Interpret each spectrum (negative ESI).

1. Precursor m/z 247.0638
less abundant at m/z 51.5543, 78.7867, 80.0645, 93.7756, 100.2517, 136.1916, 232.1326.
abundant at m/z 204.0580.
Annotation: [M-H]- of C13H13ClN2O; a weak lead is Selisistat, NC(=O)C1CCCc2c1[nH]c1ccc(Cl)cc21 or something close to it.

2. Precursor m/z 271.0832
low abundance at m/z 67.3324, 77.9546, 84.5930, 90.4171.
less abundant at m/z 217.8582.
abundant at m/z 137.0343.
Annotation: Best ion formula, uncertain: C13H11N4O3-.

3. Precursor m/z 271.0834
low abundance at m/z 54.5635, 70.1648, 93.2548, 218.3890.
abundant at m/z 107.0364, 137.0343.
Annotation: The ion is C13H11N4O3-.

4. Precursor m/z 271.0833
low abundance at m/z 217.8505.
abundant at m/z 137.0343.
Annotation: The ion is C13H11N4O3-. A better scan would help confirm this.

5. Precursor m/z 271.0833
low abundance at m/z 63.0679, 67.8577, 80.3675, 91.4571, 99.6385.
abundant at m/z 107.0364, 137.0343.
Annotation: Best ion formula, uncertain: C13H11N4O3-.

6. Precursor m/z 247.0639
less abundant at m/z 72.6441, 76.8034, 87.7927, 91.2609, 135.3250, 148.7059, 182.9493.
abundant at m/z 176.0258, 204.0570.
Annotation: The ion is C13H12ClN2O-. A better scan would help confirm this.

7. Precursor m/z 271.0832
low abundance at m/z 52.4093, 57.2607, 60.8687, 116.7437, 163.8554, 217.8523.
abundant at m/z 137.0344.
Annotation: Best ion formula, uncertain: C13H11N4O3-.

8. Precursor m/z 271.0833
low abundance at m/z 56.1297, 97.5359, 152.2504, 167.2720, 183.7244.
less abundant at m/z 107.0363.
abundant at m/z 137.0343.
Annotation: The ion is C13H11N4O3-.

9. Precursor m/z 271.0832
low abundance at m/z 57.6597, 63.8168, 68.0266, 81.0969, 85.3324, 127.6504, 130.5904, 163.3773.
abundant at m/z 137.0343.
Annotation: Best ion formula, uncertain: C13H11N4O3-.

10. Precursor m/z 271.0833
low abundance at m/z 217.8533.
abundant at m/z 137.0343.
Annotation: The ion is C13H11N4O3-. A better scan would help confirm this.

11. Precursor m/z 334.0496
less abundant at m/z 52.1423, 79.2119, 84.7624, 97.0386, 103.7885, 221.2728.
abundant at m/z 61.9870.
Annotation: The ion is C14H12N3O5S-. A better scan would help confirm this.

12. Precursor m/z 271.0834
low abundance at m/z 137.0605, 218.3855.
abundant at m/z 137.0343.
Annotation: The ion is C13H11N4O3-. A better scan would help confirm this.

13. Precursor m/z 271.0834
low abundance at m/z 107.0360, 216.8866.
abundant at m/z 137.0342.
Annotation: The ion is C13H11N4O3-.

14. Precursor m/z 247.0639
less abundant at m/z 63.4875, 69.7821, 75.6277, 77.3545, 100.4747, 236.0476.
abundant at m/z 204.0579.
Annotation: Best structure, with high confidence: Selisistat, NC(=O)C1CCCc2c1[nH]c1ccc(Cl)cc21 (C13H13ClN2O, [M-H]-). Class: Indoles and derivatives.
Chance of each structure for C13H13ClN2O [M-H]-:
Selisistat, NC(=O)C1CCCc2c1[nH]c1ccc(Cl)cc21 (93%)
not listed (7%)

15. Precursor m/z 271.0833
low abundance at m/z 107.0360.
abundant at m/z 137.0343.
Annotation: The ion is C13H11N4O3-.

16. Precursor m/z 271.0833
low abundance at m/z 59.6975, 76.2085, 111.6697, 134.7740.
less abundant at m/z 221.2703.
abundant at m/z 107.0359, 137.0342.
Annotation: The ion is C13H11N4O3-.

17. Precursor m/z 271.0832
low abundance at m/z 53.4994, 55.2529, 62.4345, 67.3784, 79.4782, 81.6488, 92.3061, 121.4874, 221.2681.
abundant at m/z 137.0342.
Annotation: The ion is C13H11N4O3-.

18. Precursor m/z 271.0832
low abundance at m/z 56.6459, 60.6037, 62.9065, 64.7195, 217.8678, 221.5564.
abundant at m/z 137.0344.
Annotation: Best ion formula, uncertain: C13H11N4O3-.

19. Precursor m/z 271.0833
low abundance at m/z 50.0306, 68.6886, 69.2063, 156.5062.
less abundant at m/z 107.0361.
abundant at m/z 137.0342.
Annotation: Best ion formula, uncertain: C13H11N4O3-.

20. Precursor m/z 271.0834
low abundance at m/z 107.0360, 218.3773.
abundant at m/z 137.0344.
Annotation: The ion is C13H11N4O3-.

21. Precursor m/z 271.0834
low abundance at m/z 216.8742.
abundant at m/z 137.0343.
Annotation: The ion is C13H11N4O3-.

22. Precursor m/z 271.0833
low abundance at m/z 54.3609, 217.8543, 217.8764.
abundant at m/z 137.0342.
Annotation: The ion is C13H11N4O3-. A better scan would help confirm this.

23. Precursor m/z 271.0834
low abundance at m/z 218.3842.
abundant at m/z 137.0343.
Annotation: The ion is C13H11N4O3-. A better scan would help confirm this.

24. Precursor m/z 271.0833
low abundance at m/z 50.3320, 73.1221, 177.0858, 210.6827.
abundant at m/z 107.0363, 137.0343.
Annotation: Best ion formula, uncertain: C13H11N4O3-.

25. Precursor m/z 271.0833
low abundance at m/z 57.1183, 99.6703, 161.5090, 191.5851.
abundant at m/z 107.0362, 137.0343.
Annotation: The ion is C13H11N4O3-.

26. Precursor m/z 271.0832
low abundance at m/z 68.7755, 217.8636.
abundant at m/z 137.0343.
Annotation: The ion is C13H11N4O3-.

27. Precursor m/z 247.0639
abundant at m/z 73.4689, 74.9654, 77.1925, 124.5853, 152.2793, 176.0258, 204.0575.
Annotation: Likely Selisistat, NC(=O)C1CCCc2c1[nH]c1ccc(Cl)cc21 (C13H13ClN2O, [M-H]-).

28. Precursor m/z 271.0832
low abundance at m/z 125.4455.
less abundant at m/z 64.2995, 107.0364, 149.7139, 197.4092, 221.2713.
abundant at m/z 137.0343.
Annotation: The ion is C13H11N4O3-.

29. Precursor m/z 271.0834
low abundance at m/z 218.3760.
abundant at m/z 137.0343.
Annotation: The ion is C13H11N4O3-. A better scan would help confirm this.

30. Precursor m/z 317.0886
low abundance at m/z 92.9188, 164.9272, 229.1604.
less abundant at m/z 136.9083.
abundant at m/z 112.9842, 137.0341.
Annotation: Best ion formula, uncertain: C14H13N4O5-. Some main peaks are unassigned, so the spectrum may be mixed.
